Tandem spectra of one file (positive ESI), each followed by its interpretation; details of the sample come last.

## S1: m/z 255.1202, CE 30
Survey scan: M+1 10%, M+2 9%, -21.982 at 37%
67.054 <3> C5H7+, 69.070 <3> C5H9+, 81.070 <5> C6H9+, 93.070 <3> C7H9+, 95.086 <4> C7H11+,
97.065 <2> C6H9O+, 107.086 <3> C8H11+, 135.117 <3> C10H15+, 139.076 <2> C8H11O2+, 149.132 <3>,
156.077 <4>, 159.117 <3>, 177.127 <3>, 183.024 <2>, 194.155 <4>,
212.164 <5>, 219.138 <4>, 255.121 <100> C11H20NaO5+ precursor
Annotation: Best ion formula, uncertain: C11H20NaO5+. Another ion of the same compound would help confirm this. Eluted at 3.2 min.

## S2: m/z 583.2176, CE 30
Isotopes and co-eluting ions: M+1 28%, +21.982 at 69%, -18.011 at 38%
93.034 <9> C6H5O+, 137.060 <21> C8H9O2+, 151.039 <27> C8H7O3+, 153.055 <100> C8H9O3+, 161.060 <8> C10H9O2+,
167.070 <21> C9H11O3+, 247.097 <9> C14H15O4+, 297.112 <10> C18H17O4+, 307.096 <9> C19H15O4+, 325.107 <70> C19H17O5+,
326.112 <8>, 339.123 <23> C20H19O5+, 351.124 <8> C21H19O5+, 357.133 <57> C20H21O6+, 358.138 <7>,
369.134 <7> C21H21O6+, 387.143 <7> C21H23O7+, 583.226 <15>
Annotation: Best ion formula, uncertain: C31H35O11+. Eluted at 3.3 min.

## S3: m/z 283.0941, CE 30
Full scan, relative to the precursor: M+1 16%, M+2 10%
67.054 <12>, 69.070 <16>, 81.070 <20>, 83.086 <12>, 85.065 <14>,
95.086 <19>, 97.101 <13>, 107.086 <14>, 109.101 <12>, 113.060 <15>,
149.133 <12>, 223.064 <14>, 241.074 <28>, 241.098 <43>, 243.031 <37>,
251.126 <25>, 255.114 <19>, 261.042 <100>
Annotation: By mass alone: 113.060 C6H9O2+, 109.101 C8H13+, 107.086 C8H11+, 97.101 C7H13+, 95.086 C7H11+, 85.065 C5H9O+, 83.086 C6H11+, 81.070 C6H9+, 69.070 C5H9+, 67.054 C5H7+. Eluted at 3.3 min.

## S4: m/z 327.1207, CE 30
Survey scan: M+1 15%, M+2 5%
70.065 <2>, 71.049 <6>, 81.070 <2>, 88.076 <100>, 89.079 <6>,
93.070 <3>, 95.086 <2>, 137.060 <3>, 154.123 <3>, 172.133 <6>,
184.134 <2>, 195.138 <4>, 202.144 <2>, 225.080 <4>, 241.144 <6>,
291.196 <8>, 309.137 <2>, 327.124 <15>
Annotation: The ion is C14H24KO6+. Another ion of the same compound would help confirm this. Much of the strong signal is not assigned to this ion. Eluted at 3.2 min.

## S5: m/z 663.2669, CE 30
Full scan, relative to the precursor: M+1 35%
208.097 <17> C11H14NO3+, 363.155 <15> C18H23N2O6+, 442.178 <13>, 445.163 <9>, 446.170 <8> C25H24N3O5+,
460.189 <18> C31H26NO3+, 472.150 <23> C26H22N3O6+, 473.157 <37>, 474.166 <41> C26H24N3O6+, 477.190 <8>,
492.177 <14> C26H26N3O7+, 504.177 <17> C27H26N3O7+, 505.184 <100>, 506.191 <49> C27H28N3O7+, 523.195 <15> C29H31O9+,
613.230 <21> C33H33N4O8+ loss of CH6O2, 645.255 <40> C34H37N4O9+ loss of H2O, 646.259 <10>
Annotation: Best ion formula, uncertain: C34H39N4O10+. Eluted at 3.3 min.

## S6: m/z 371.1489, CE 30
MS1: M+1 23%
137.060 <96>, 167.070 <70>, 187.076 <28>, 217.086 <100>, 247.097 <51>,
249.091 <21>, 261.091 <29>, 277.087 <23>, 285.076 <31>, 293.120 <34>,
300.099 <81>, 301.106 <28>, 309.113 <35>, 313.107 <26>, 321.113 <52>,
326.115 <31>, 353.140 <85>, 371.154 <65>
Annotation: Unknown. Eluted at 3.3 min.

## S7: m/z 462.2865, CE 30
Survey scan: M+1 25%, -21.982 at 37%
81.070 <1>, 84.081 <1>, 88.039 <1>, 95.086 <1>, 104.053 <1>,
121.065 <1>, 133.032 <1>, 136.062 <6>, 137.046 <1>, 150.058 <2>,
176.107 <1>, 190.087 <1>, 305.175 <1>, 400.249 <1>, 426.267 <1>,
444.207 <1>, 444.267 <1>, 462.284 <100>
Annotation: By mass alone: 137.046 C5H5N4O+, 136.062 C5H6N5+, 121.065 C8H9O+, 95.086 C7H11+, 88.039 C3H6NO2+, 84.081 C5H10N+, 81.070 C6H9+. Possible markers: 136.062 (protonated adenine). Eluted at 3.3 min.

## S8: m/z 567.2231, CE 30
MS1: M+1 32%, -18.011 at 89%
137.060 <10> C8H9O2+, 153.055 <48> C8H9O3+, 161.060 <20> C10H9O2+, 167.070 <100> C9H11O3+, 175.075 <30> C11H11O2+,
187.075 <24> C12H11O2+, 191.070 <24> C11H11O3+, 199.076 <10> C13H11O2+, 281.118 <10> C18H17O3+, 307.096 <21> C19H15O4+,
309.112 <19> C19H17O4+, 319.096 <17> C20H15O4+, 321.113 <16> C20H17O4+, 323.129 <11> C20H19O4+, 339.123 <71> C20H19O5+,
341.139 <27> C20H21O5+, 351.123 <41> C21H19O5+, 353.138 <14> C21H21O5+
Annotation: Best ion formula, uncertain: C31H35O10+. Eluted at 3.2 min.

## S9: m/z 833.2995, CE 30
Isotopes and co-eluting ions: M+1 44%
161.099 <1>, 175.037 <23> C8H8NaO3+, 176.040 <1>, 205.047 <9> C9H10NaO4+, 233.121 <1>,
250.147 <1>, 415.136 <1> C20H24NaO8+, 423.142 <2> C22H24NaO7+, 429.152 <2> C21H26NaO8+, 439.136 <2> C22H24NaO8+,
440.143 <2>, 453.152 <6> C23H26NaO8+, 483.165 <1>, 621.195 <1>, 635.210 <2> C32H36NaO12+,
636.217 <3> C32H37NaO12+•, 637.224 <2> C32H38NaO12+, 833.298 <100> C42H50NaO16+ precursor
Annotation: C42H50NaO16+; most likely C42H50O16 as [M+Na]+. No structure assigned. Eluted at 3.2 min.
Structure candidates for C42H50O16 [M+Na]+, most likely first: COc1cc(C(O)C(CO)Oc2c(OC)cc(C3OCC4C(c5cc(OC)c(OC(CO)C(O)c6ccc(O)c(OC)c6)c(OC)c5)OCC34)cc2OC)ccc1O, p=0.22; COc1cc(C(O)C(CO)Oc2ccc(C(O)C(CO)Oc3c(OC)cc(C4OCC5C(c6cc(OC)c(O)c(OC)c6)OCC45)cc3OC)cc2OC)ccc1O, p=0.06; COc1cc(C(O)C(CO)Oc2c(OC)cc(C(O)C(CO)Oc3c(OC)cc(C4Oc5c(OC)cc(C=CCO)cc5C4CO)cc3OC)cc2OC)ccc1O, p=0.05; COc1cc(C(O)C(CO)Oc2c(OC)cc(C3OCC4C(c5cc(OC)c(OC(CO)C(O)c6cccc(O)c6OC)c(OC)c5)OCC34)cc2OC)ccc1O, p=0.04; other, p=0.63

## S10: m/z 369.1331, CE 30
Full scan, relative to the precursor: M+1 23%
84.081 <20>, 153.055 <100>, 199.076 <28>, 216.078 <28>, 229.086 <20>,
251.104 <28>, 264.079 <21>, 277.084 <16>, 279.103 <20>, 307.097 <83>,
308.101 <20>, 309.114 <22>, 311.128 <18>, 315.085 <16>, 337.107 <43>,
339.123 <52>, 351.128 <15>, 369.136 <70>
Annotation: Neutral losses: CH2O to 339.123, CH4O to 337.107. By mass alone: 153.055 C8H9O3+, 84.081 C5H10N+. Possible markers: 84.081 (lysine or pipecolate immonium). Eluted at 3.2 min.

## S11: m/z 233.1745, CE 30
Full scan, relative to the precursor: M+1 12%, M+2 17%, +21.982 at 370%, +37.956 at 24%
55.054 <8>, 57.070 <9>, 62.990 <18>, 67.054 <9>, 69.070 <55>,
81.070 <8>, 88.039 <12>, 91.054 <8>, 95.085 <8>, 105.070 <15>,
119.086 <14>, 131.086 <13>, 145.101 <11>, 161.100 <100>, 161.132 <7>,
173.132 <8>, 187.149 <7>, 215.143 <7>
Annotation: The ion is C12H25O4+. Another ion of the same compound would help confirm this. Eluted at 3.3 min.

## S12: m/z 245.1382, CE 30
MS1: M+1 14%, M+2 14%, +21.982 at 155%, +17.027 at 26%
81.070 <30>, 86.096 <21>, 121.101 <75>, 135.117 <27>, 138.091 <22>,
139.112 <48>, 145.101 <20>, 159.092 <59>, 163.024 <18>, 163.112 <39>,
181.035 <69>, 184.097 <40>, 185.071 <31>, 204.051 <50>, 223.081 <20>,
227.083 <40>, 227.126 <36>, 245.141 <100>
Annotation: By mass alone: 159.092 C10H11N2+, 139.112 C9H15O+, 138.091 C8H12NO+, 135.117 C10H15+, 121.101 C9H13+, 86.096 C5H12N+, 81.070 C6H9+. Possible markers: 159.092 (tryptophan immonium). Eluted at 3.2 min.

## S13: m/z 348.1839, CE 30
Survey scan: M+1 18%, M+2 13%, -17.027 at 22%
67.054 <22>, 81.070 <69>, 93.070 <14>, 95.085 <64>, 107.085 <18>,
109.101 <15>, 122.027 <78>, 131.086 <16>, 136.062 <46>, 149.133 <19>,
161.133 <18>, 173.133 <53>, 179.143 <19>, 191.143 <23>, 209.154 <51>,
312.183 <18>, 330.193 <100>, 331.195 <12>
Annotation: By mass alone: 173.133 C13H17+, 161.133 C12H17+, 149.133 C11H17+, 136.062 C5H6N5+, 131.086 C10H11+, 109.101 C8H13+, 107.085 C8H11+, 95.085 C7H11+, 93.070 C7H9+, 81.070 C6H9+, 67.054 C5H7+. Possible markers: 136.062 (protonated adenine). Eluted at 3.2 min.

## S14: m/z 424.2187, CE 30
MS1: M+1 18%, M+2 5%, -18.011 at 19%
67.054 <4>, 69.034 <14> C4H5O+, 71.049 <3>, 81.070 <3>, 95.049 <3>,
109.101 <5> C8H13+, 136.062 <5> C5H6N5+, 137.046 <3>, 152.057 <100> C5H6N5O+, 153.060 <3>,
223.133 <4> C13H19O3+, 374.182 <9> C18H24N5O4+ loss of CH6O2, 388.199 <3>, 392.192 <22> C18H26N5O5+ loss of CH4O, 393.194 <3>,
406.209 <34> C19H28N5O5+ loss of H2O, 407.211 <4>, 424.221 <46> C19H30N5O6+ precursor
Annotation: Best ion formula, uncertain: C19H30N5O6+. Eluted at 3.2 min.

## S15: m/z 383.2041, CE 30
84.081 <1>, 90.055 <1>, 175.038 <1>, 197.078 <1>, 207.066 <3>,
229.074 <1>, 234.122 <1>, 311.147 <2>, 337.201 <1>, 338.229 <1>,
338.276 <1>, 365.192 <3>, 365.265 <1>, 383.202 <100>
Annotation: By mass alone: 90.055 C3H8NO2+, 84.081 C5H10N+. Possible markers: 84.081 (lysine or pipecolate immonium). The spectrum may be mixed. Eluted at 3.3 min.

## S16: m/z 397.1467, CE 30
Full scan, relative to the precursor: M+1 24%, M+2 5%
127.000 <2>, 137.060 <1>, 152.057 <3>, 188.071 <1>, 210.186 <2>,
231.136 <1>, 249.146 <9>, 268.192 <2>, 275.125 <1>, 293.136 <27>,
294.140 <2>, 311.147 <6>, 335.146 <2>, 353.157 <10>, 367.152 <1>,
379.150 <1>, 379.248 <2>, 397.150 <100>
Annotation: Formula candidates: C17H26NaO9+ (score 0.33, explains 66%). Neutral losses: CO2 to 353.157, C3H2O3 to 311.147. Eluted at 3.3 min.

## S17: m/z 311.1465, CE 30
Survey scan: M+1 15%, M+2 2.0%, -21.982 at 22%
137.060 <2> C8H9O2+, 187.075 <1> C12H11O2+, 219.080 <1>, 247.076 <1>, 249.146 <5> C13H22NaO3+ loss of CH2O3,
251.104 <3>, 279.102 <2>, 293.137 <2> C14H22NaO5+ loss of H2O, 311.147 <100> C14H24NaO6+ precursor
Annotation: C14H24NaO6+; most likely C14H24O6 as [M+Na]+. No structure assigned. Eluted at 3.2 min.
Structure candidates for C14H24O6 [M+Na]+, most likely first: 3,10-dihydroxy-4,9-dimethyldodec-6-enedioic acid, CC(CC=CCC(C)C(O)CC(=O)O)C(O)CC(=O)O, p=0.07; other, p=0.93

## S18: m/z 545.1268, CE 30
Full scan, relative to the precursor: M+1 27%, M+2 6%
97.028 <1> C5H5O2+, 144.081 <1>, 391.100 <5> C17H20NaO9+, 392.103 <1>, 527.116 <9> C24H24NaO12+ loss of H2O,
528.118 <2>, 545.127 <100> C24H26NaO13+ precursor
Annotation: C24H26NaO13+; most likely C24H26O13 as [M+Na]+. No structure assigned. Eluted at 3.2 min.
Structure candidates for C24H26O13 [M+Na]+, most likely first: O=C(OCC1(O)COC(OC2C(Oc3ccc(O)c(C(=O)O)c3)OCC(O)C2O)C1O)c1ccccc1 (in silico), p=0.14; other, p=0.86

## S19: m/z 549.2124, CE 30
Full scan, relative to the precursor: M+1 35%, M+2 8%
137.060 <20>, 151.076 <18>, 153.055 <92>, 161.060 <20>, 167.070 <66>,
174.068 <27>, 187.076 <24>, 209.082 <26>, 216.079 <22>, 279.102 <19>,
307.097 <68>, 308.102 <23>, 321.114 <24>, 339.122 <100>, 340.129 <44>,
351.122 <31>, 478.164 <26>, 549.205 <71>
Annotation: By mass alone: 153.055 C8H9O3+, 151.076 C9H11O2+, 137.060 C8H9O2+. Eluted at 3.2 min.

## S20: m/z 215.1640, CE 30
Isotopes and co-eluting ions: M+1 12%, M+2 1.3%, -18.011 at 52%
69.070 <39> C5H9+, 81.070 <74> C6H9+, 83.086 <25> C6H11+, 85.065 <26> C5H9O+, 95.086 <91> C7H11+,
97.065 <33> C6H9O+, 105.070 <26> C8H9+, 119.086 <39> C9H11+ loss of C3H12O3, 121.065 <38>, 133.101 <34> C10H13+ loss of C2H10O3,
135.117 <22> C10H15+ loss of C2H8O3, 137.132 <24> C10H17+ loss of C2H6O3, 144.024 <30>, 161.133 <100> C12H17+ loss of 3 H2O, 162.136 <34>,
179.143 <60> C12H19O+ loss of 2 H2O, 180.147 <21>, 197.155 <25> C12H21O2+ loss of H2O
Annotation: C12H23O3+; most likely C12H22O3 as [M+H]+. No structure assigned. Eluted at 3.3 min.

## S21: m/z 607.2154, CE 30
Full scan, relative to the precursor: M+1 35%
189.052 <1> C9H10NaO3+, 206.118 <1>, 277.192 <1>, 395.110 <3> C20H20NaO7+, 410.134 <20> C21H23NaO7+•,
411.138 <3>, 412.149 <2> C21H25NaO7+•, 424.257 <1>, 577.204 <1>, 607.214 <100> C31H36NaO11+ precursor
Annotation: C31H36NaO11+; most likely C31H36O11 as [M+Na]+. No structure assigned. Eluted at 3.3 min.
Structure candidates for C31H36O11 [M+Na]+, most likely first: buddlenol B, COc1cc(C(O)C(CO)Oc2c(OC)cc(C3Oc4c(OC)cc(C=CCO)cc4C3CO)cc2OC)ccc1O, p=0.25; Hedyotol C, COc1cc(C(O)C(CO)Oc2c(OC)cc(C3OCC4C(c5ccc(O)c(OC)c5)OCC34)cc2OC)ccc1O, p=0.23; other, p=0.52

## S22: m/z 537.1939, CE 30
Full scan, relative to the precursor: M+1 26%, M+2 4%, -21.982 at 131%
131.049 <3> C9H7O+, 137.060 <3> C8H9O2+, 161.060 <1> C10H9O2+, 163.076 <2> C10H11O2+, 167.070 <1> C9H11O3+,
179.070 <1>, 187.074 <1> C12H11O2+, 309.112 <1>, 339.124 <3>, 341.138 <1>,
361.162 <16> C18H26NaO6+, 362.166 <2>, 365.140 <1>, 403.174 <3>, 448.151 <1>,
481.135 <1>, 519.183 <1> C24H32NaO11+ loss of H2O, 537.194 <100> C24H34NaO12+ precursor
Annotation: C24H34NaO12+; most likely C24H34O12 as [M+Na]+. No structure assigned. Eluted at 3.2 min.

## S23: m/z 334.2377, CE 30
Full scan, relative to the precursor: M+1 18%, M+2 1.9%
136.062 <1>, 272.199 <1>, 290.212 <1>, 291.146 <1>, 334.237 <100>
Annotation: Best ion formula, uncertain: C20H32NO3+. Another ion of the same compound would help confirm this. Eluted at 3.2 min.

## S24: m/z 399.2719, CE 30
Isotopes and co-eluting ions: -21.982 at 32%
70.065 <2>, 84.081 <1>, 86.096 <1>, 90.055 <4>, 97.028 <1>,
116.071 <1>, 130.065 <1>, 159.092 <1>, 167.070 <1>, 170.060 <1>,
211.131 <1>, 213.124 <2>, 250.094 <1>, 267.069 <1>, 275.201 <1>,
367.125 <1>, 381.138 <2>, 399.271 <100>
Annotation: By mass alone: 130.065 C9H8N+, 116.071 C5H10NO2+, 97.028 C5H5O2+, 90.055 C3H8NO2+, 86.096 C5H12N+, 84.081 C5H10N+, 70.065 C4H8N+. Possible markers: 130.065 (indole methylene), 86.096 (leucine or isoleucine immonium), 84.081 (lysine or pipecolate immonium). Eluted at 3.2 min.

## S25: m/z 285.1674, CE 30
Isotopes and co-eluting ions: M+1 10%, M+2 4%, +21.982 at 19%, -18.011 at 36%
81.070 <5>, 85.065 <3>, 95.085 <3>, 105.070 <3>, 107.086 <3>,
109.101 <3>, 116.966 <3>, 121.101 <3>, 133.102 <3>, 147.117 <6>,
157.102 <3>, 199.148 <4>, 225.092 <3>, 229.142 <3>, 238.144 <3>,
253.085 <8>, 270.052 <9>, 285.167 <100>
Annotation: By mass alone: 147.117 C11H15+, 133.102 C10H13+, 121.101 C9H13+, 109.101 C8H13+, 107.086 C8H11+, 105.070 C8H9+, 95.085 C7H11+, 85.065 C5H9O+, 81.070 C6H9+. Eluted at 3.3 min.

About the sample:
Organism: Medicago sativa (alfalfa silage)
Instrument: Thermo Orbitrap Exploris 120
Treatment: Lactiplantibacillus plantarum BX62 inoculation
Material: alfalfa silage
Method: positive mode
Sample metadata: chromatography: Reversed phase; Phenomenex Kinetex HILIC (50 x 2.1 mm, 2.6 μm); sample source: BX62 Silage; factor: BX62 inoculation
Title: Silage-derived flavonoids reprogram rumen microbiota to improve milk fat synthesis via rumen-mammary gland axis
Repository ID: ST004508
